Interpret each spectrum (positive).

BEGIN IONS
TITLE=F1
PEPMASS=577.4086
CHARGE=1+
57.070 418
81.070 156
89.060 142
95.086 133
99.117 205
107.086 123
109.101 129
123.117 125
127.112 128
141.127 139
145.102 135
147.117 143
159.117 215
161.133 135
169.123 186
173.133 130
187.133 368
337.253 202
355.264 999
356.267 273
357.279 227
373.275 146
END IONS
Best ion formula, uncertain: C34H57O7+. Estimated probability 0.56. It comes off at 327 s.

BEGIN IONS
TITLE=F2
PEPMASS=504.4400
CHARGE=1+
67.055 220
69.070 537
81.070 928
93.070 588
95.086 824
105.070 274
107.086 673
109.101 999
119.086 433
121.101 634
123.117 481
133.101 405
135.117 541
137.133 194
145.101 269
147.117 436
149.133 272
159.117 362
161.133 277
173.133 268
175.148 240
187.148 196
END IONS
C32H58NO3+; most likely C32H54O3 as [M+NH4]+. No structure assigned. Estimated probability 0.80. It comes off at 330 s.

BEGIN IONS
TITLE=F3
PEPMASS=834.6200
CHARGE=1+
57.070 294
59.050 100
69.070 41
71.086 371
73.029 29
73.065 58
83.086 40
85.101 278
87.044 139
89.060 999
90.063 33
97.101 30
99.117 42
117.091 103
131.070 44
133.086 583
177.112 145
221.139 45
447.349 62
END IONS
C41H88NO15+; most likely C41H84O15 as [M+NH4]+. No structure assigned. Likely class: Organooxygen compounds. Estimated probability 0.82. It comes off at 330 s.
Possible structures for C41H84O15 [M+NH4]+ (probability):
- CCCCCCCCCCCCCOCCOCCOCCOCCOCCOCCOCCOCCOCCOCCOCCOCCOCCOCCO, p=0.28
- CC(C)CCCCCCCCCCOCCOCCOCCOCCOCCOCCOCCOCCOCCOCCOCCOCCOCCOCCO, p=0.06
- not listed, p=0.66

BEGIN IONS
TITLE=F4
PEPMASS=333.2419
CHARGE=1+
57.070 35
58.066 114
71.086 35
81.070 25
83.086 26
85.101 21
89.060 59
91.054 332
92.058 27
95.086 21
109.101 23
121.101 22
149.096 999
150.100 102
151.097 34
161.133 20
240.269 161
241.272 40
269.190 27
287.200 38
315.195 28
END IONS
Low-mass fragments fit 91.054 C7H7+, 89.060 C4H9O2+, 58.066 C3H8N+. Often a marker: 91.054 (benzyl or tropylium); isomers are possible. It comes off at 332 s.

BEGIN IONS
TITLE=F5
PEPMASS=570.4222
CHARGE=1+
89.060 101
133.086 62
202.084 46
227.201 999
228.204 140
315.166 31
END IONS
Likely CCCCCCCCCCCC(=O)OCCOCCOCCOCCOCCOCCOCCOCCO or a close isomer (C28H56O10, [M+NH4]+). Likely class: Fatty Acyls. Estimated probability 0.76. It comes off at 321 s.
Possible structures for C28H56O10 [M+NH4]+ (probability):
- CCCCCCCCCCCC(=O)OCCOCCOCCOCCOCCOCCOCCOCCO, p=0.76
- not listed, p=0.24

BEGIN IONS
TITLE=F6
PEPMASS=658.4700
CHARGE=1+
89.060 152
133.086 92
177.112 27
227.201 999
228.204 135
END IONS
Likely CCCCCCCCCCCC(=O)OCCOCCOCCOCCOCCOCCOCCOCCOCCOCCO or a close isomer (C32H64O12, [M+NH4]+). Likely class: Fatty Acyls. Estimated probability 0.75. It comes off at 320 s.
Possible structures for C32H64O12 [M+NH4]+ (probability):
- CCCCCCCCCCCC(=O)OCCOCCOCCOCCOCCOCCOCCOCCOCCOCCO, p=0.75
- not listed, p=0.25

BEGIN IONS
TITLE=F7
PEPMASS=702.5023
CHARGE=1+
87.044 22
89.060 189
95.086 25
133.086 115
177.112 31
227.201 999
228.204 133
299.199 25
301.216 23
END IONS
Likely CCCCCCCCCCCC(=O)OCCOCCOCCOCCOCCOCCOCCOCCOCCOCCOCCO or a close isomer (C34H68O13, [M+NH4]+). Likely class: Fatty Acyls. Estimated probability 0.73. It comes off at 321 s.
Possible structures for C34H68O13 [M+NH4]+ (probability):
- CCCCCCCCCCCC(=O)OCCOCCOCCOCCOCCOCCOCCOCCOCCOCCOCCO, p=0.73
- not listed, p=0.27

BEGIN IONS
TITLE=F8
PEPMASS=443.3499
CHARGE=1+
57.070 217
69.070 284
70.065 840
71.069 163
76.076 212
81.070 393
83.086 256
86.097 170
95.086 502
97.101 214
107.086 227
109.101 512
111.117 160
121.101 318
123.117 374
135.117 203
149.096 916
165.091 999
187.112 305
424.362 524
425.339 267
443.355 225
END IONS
Precursor loses H2O to 425.339. Low-mass fragments fit 123.117 C9H15+, 109.101 C8H13+, 95.086 C7H11+, 81.070 C6H9+, 70.065 C4H8N+. Often a marker: 70.065 (proline immonium); isomers are possible. Ranked ion formulas (unconfirmed): C24H47N2O5+, score 0.67. Top candidate: [M+H]+ of C24H46N2O5. It comes off at 329 s.

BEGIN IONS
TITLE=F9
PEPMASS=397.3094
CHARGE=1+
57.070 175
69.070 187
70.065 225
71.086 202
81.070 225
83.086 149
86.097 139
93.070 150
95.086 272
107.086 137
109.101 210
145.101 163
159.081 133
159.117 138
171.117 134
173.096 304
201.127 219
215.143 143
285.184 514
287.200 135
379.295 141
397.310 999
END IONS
Low-mass fragments fit 109.101 C8H13+, 95.086 C7H11+, 81.070 C6H9+, 71.086 C5H11+, 70.065 C4H8N+. Often a marker: 70.065 (proline immonium); isomers are possible. It comes off at 325 s.

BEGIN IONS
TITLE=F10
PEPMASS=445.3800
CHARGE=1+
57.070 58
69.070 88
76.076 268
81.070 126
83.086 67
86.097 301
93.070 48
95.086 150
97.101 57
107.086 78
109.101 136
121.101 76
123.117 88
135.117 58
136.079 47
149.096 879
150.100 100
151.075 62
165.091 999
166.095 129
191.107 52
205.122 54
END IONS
Low-mass fragments fit 109.101 C8H13+, 95.086 C7H11+, 86.097 C5H12N+, 81.070 C6H9+, 76.076 C3H10NO+. Often a marker: 86.097 (leucine or isoleucine immonium); isomers are possible. Ranked ion formulas (unconfirmed): C28H49N2O2+, score 0.15. It comes off at 327 s.

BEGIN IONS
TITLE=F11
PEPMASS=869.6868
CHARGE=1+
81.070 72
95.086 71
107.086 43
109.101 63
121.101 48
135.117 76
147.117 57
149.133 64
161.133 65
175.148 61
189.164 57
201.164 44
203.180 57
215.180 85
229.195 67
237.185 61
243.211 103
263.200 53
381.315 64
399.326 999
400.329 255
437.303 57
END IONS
Best ion formula, uncertain: C54H93O8+. Likely class: Steroids and steroid derivatives. Estimated probability 0.86. It comes off at 323 s.
Possible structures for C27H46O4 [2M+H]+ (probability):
- 3beta,7beta-Dihydroxy-5beta-cholestan-26-oic acid, CC(CCCC(C)C1CCC2C3C(O)CC4CC(O)CCC4(C)C3CCC12C)C(=O)O, p=0.30
- not listed, p=0.70

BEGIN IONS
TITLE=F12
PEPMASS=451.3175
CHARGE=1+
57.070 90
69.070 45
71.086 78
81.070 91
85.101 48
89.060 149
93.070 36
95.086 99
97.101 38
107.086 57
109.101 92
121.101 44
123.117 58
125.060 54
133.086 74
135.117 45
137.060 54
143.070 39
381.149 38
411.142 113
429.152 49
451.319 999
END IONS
C28H44NaO3+; most likely C28H44O3 as [M+Na]+. No structure assigned. Estimated probability 0.74. It comes off at 328 s.

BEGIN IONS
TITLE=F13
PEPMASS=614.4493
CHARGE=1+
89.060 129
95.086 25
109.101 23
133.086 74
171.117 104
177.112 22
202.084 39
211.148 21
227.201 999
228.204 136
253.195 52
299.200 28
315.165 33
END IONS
Tentatively CCCCCCCCCCCC(=O)OCCOCCOCCOCCOCCOCCOCCOCCOCCO or a related isomer (C30H60O11, [M+NH4]+). Likely class: Fatty Acyls. Estimated probability 0.59. It comes off at 321 s.
Possible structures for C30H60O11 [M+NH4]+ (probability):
- CCCCCCCCCCCC(=O)OCCOCCOCCOCCOCCOCCOCCOCCOCCO, p=0.59
- not listed, p=0.41

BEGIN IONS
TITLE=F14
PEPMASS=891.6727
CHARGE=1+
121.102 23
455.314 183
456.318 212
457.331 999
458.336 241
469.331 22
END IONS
Best ion formula, uncertain: C54H92NaO8+. A better scan would help confirm this. Estimated probability 0.71. It comes off at 323 s.

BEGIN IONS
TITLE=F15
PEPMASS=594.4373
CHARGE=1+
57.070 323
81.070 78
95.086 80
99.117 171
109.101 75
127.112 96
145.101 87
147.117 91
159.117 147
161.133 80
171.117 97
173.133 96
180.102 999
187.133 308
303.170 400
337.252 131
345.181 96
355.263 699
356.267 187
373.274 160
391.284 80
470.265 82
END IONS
Best ion formula, uncertain: C34H60NO7+. Estimated probability 0.52. It comes off at 325 s.

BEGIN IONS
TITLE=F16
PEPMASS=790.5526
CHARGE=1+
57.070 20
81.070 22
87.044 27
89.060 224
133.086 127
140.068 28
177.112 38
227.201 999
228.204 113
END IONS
Likely CCCCCCCCCCCC(=O)OCCOCCOCCOCCOCCOCCOCCOCCOCCOCCOCCOCCOCCO or a close isomer (C38H76O15, [M+NH4]+). Likely class: Fatty Acyls. Estimated probability 0.72. It comes off at 320 s.
Possible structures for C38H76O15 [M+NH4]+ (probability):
- CCCCCCCCCCCC(=O)OCCOCCOCCOCCOCCOCCOCCOCCOCCOCCOCCOCCOCCO, p=0.72
- not listed, p=0.28

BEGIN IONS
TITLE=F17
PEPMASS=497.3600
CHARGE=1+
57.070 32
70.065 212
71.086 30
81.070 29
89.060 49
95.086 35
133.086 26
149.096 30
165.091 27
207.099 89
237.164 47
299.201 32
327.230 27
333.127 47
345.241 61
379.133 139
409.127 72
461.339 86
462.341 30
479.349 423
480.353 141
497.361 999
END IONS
Precursor loses H2O to 479.349, 2 H2O to 461.339. Low-mass fragments fit 149.096 C10H13O+, 95.086 C7H11+, 89.060 C4H9O2+, 70.065 C4H8N+, 57.070 C4H9+. Often a marker: 70.065 (proline immonium); isomers are possible. Ranked ion formulas (unconfirmed): C27H49N2O6+, score 0.35. It comes off at 329 s.

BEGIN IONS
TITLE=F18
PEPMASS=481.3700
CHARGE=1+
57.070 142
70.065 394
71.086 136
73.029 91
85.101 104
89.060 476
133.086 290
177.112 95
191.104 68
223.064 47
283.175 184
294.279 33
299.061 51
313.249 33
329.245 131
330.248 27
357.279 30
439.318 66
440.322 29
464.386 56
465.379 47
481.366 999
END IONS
Low-mass fragments fit 89.060 C4H9O2+, 85.101 C6H13+, 71.086 C5H11+, 70.065 C4H8N+, 57.070 C4H9+. Often a marker: 89.060 (polyethylene glycol unit), 70.065 (proline immonium); isomers are possible. It comes off at 331 s.

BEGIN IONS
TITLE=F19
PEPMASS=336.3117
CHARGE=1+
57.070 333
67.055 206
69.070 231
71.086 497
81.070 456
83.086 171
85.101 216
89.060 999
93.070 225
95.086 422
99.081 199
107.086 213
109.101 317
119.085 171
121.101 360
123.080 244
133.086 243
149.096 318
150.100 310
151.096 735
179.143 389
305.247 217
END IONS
Likely Triethylene Glycol Monododecyl Ether, CCCCCCCCCCCCOCCOCCOCCO or a close isomer (C18H38O4, [M+NH4]+). A better scan would help confirm this. Estimated probability 0.70. It comes off at 331 s.
Possible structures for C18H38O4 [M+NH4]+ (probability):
- Triethylene Glycol Monododecyl Ether, CCCCCCCCCCCCOCCOCCOCCO, p=0.43
- 2-[2-[2-(10-methylundecoxy)ethoxy]ethoxy]ethanol, CC(C)CCCCCCCCCOCCOCCOCCO, p=0.03
- not listed, p=0.54

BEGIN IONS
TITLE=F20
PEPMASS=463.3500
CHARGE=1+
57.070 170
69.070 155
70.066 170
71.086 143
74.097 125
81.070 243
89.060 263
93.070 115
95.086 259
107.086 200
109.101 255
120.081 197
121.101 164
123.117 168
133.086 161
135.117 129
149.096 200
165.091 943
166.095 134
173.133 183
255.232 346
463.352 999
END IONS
Low-mass fragments fit 109.101 C8H13+, 107.086 C8H11+, 95.086 C7H11+, 89.060 C4H9O2+, 81.070 C6H9+. Often a marker: 89.060 (polyethylene glycol unit); isomers are possible. It comes off at 330 s.

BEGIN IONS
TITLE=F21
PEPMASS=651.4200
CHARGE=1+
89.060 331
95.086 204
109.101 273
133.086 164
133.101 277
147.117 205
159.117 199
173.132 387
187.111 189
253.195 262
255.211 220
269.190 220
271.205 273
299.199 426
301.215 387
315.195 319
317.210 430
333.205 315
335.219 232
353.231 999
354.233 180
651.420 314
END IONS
Low-mass fragments fit 173.132 C13H17+, 147.117 C11H15+, 109.101 C8H13+, 95.086 C7H11+, 89.060 C4H9O2+. Often a marker: 89.060 (polyethylene glycol unit); isomers are possible. It comes off at 326 s.

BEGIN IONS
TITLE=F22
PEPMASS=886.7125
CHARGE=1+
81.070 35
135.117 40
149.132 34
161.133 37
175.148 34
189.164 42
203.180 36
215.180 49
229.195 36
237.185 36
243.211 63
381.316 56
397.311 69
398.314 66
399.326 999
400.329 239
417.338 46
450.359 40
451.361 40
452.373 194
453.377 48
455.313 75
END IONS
C54H96NO8+; most likely C27H46O4 as [2M+NH4]+. No structure assigned. Likely class: Steroids and steroid derivatives. Another ion of the same compound would help confirm this. Estimated probability 0.87. It comes off at 323 s.

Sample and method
Organism or sample type: Rattus norvegicus
Mass spectrometer: Q Exactive
Material: feces
Project: ONR RatStudy
